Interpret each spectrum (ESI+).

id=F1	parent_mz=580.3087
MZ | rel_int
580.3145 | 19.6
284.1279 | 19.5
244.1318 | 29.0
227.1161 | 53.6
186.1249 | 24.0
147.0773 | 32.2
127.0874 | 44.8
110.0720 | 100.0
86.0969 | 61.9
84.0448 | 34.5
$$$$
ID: By mass alone: 86.0969 C5H12N+, 84.0448 C4H6NO+. Commonly read as 86.0969 (leucine or isoleucine immonium), 84.0448 (glutamate or glutamine fragment), though other structures fit. RT = 197 s

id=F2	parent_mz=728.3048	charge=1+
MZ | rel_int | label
641.2843 | 100.0 | 
624.2547 | 15.0 | 
596.2643 | 24.3 | 
595.2785 | 61.4 | 
513.2223 | 40.9 | 
229.1223 | 25.2 | 
201.1262 | 23.8 | C12H15N3+•
148.0629 | 19.3 | C8H8N2O+•
129.1038 | 17.7 | 
86.0975 | 45.1 | 
$$$$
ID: Ion C32H47N7NaO9S+, likely [M+Na]+ of C32H47N7O9S; structure open. Class: Polypeptides. This ion alone may not settle the call. (p = 0.89). RT = 203 s

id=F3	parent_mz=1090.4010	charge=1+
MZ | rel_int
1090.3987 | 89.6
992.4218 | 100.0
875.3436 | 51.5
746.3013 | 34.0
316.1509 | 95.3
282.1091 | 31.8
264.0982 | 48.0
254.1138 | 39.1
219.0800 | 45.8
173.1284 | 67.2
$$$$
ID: Precursor loses H3PO4 to 992.4218. By mass alone: 173.1284 C8H17N2O2+. RT = 202 s

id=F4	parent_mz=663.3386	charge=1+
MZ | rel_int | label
461.2438 | 14.0 | C20H37N4O6S+
342.1846 | 11.3 | 
330.2029 | 100.0 | C15H28N3O5+
312.1928 | 24.6 | 
233.1502 | 10.5 | 
211.1445 | 51.9 | C11H19N2O2+
185.0923 | 16.2 | C8H13N2O3+
183.1495 | 76.3 | C10H19N2O+
104.0529 | 18.2 | C4H10NS+
86.0965 | 10.5 | C5H12N+
$$$$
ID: Ion C28H51N6O10S+, likely [M+H]+ of C28H50N6O10S; structure open. Class: Carboxylic acids and derivatives. (p = 0.84). RT = 219 s

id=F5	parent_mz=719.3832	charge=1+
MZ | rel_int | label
360.1949 | 100.0 | 
342.1854 | 2.3 | 
245.1288 | 3.4 | 
229.1550 | 90.0 | C11H21N2O3+
229.1009 | 8.6 | 
217.1339 | 4.7 | C13H17N2O+
201.1058 | 11.6 | C9H17N2OS+
181.0974 | 4.5 | C9H13N2O2+
104.0528 | 10.0 | C4H10NS+
86.0964 | 3.6 | 
$$$$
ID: Ion C32H59N6O8S2+, likely [2M+H]+ of C16H29N3O4S; structure open. This ion alone may not settle the call. (p = 0.73). RT = 214 s

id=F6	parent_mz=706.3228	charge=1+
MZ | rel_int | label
430.2275 | 61.6 | 
429.2256 | 65.7 | 
428.2224 | 100.0 | 
421.2166 | 40.7 | 
381.1364 | 25.9 | 
380.1332 | 25.3 | 
332.1703 | 16.3 | 
331.1674 | 27.4 | 
226.1231 | 15.8 | C15H16NO+
217.0858 | 16.1 | 
$$$$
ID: Ion C32H48N7O9S+, likely [M+H]+ of C32H47N7O9S; structure open. Class: Polypeptides. A better scan would help confirm this. (p = 0.88). RT = 207 s.
Structure candidates for C32H47N7O9S [M+H]+, most likely first: 15% CSCCC(N)C(=O)NC(Cc1ccccc1)C(=O)N1CCCC1C(=O)N1CCCC1C(=O)NC(CCC(N)=O)C(=O)NC(CO)C(=O)O (in silico); 85% something else

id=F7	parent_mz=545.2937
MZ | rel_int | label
286.1407 | 36.9 | 
201.1234 | 29.5 | C9H17N2O3+
173.1284 | 84.5 | C8H17N2O2+
147.0762 | 32.3 | C5H11N2O3+
143.1176 | 31.0 | C7H15N2O+
118.0860 | 45.1 | C5H12NO2+
102.0547 | 26.3 | C4H8NO2+
86.0961 | 61.2 | C5H12N+
84.0441 | 32.3 | C4H6NO+
72.0805 | 100.0 | C4H10N+
$$$$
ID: Ion formula probably C23H41N6O9+. (p = 0.60). RT = 202 s

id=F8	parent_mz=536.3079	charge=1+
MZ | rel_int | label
326.1714 | 100.0 | C15H24N3O5+
229.1187 | 47.4 | C10H17N2O4+
223.1446 | 90.3 | C12H19N2O2+
195.1494 | 52.1 | C11H19N2O+
186.1240 | 8.7 | C8H16N3O2+
167.1545 | 91.1 | C10H19N2+
140.0683 | 10.5 | C5H8N4O+•
98.0965 | 17.8 | C6H12N+
86.0965 | 11.3 | C5H12N+
84.0808 | 42.0 | C5H10N+
$$$$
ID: Ion formula probably C26H42N5O7+. (p = 0.50). RT = 212 s

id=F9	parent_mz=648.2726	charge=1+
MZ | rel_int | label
511.2036 | 20.7 | 
416.1306 | 32.2 | C16H22N3O10+
398.1200 | 79.7 | C16H20N3O9+
380.1093 | 12.9 | C16H18N3O8+
329.0978 | 37.5 | C13H17N2O8+
311.0874 | 17.0 | C13H15N2O7+
173.1278 | 17.3 | C8H17N2O2+
102.0543 | 40.9 | C4H8NO2+
86.0958 | 100.0 | C5H12N+
84.0438 | 20.9 | C4H6NO+
$$$$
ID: Ion C26H42N5O14+, likely [M+H]+ of C26H41N5O14; structure open. (p = 0.77). RT = 201 s

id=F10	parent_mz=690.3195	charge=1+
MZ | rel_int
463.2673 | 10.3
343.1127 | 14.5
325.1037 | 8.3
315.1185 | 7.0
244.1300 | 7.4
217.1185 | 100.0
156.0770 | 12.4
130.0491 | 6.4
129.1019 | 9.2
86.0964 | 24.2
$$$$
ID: By mass alone: 130.0491 C5H8NO3+, 86.0964 C5H12N+. Commonly read as 86.0964 (leucine or isoleucine immonium), though other structures fit. RT = 199 s

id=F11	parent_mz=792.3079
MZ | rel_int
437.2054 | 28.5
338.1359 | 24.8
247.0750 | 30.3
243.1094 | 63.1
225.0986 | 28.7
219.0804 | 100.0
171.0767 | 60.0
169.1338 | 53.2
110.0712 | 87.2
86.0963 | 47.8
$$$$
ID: By mass alone: 171.0767 C7H11N2O3+, 169.1338 C9H17N2O+, 110.0712 C5H8N3+, 86.0963 C5H12N+. Commonly read as 110.0712 (histidine immonium), 86.0963 (leucine or isoleucine immonium), though other structures fit. RT = 196 s

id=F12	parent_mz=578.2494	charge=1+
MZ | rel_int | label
449.1599 | 12.2 | C18H29N2O9S+
205.0830 | 13.0 | 
203.0868 | 16.9 | 
177.0873 | 45.7 | C6H13N2O4+
176.0945 | 16.9 | 
175.0913 | 36.0 | 
132.1028 | 32.7 | C6H14NO2+
128.0910 | 16.4 | 
127.0874 | 100.0 | C6H11N2O+
86.0969 | 45.3 | C5H12N+
$$$$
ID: Ion C23H40N5O10S+, likely [M+H]+ of C23H39N5O10S; structure open. Class: Carboxylic acids and derivatives. A better scan would help confirm this. (p = 0.92). RT = 201 s

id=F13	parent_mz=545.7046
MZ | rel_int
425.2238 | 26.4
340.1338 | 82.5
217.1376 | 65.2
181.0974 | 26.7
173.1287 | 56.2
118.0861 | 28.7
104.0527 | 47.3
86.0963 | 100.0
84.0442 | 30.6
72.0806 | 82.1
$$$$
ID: By mass alone: 173.1287 C8H17N2O2+, 118.0861 C5H12NO2+, 86.0963 C5H12N+, 84.0442 C4H6NO+, 72.0806 C4H10N+. Commonly read as 86.0963 (leucine or isoleucine immonium), 84.0442 (glutamate or glutamine fragment), though other structures fit. RT = 203 s

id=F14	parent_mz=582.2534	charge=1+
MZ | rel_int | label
582.2563 | 100.0 | C27H37N5NaO8+ precursor
453.2128 | 96.5 | C24H29N4O5+
435.2031 | 7.1 | 
356.1592 | 29.1 | 
338.1490 | 12.7 | C19H20N3O3+
310.1541 | 19.7 | C18H20N3O2+
230.1145 | 13.9 | 
110.0712 | 22.1 | C5H8N3+
86.0963 | 12.8 | C5H12N+
84.0809 | 5.9 | C5H10N+
$$$$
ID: [M+Na]+ of C27H37N5O8; probably CC(N)C(=O)N1CCCC1C(=O)NC(Cc1ccccc1)C(=O)N1CCCC1C(=O)NC(CCC(=O)O)C(=O)O or a near isomer. (p = 0.70). RT = 212 s.
Structure candidates for C27H37N5O8 [M+Na]+, most likely first: 70% CC(N)C(=O)N1CCCC1C(=O)NC(Cc1ccccc1)C(=O)N1CCCC1C(=O)NC(CCC(=O)O)C(=O)O; 30% something else

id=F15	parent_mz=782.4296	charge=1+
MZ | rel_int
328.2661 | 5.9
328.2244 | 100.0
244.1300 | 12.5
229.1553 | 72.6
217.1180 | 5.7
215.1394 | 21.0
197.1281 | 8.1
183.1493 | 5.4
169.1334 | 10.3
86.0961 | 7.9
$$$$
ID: By mass alone: 169.1334 C9H17N2O+, 86.0961 C5H12N+. RT = 200 s

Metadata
Organism: Escherichia coli
Mass spectrometer: Orbitrap ID-X
Preparation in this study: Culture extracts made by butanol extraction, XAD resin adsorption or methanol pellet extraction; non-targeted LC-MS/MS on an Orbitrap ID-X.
Medium: LB
Extract: methanol pellet extraction
Method: Orbitrap ID-X LC-MS/MS
Data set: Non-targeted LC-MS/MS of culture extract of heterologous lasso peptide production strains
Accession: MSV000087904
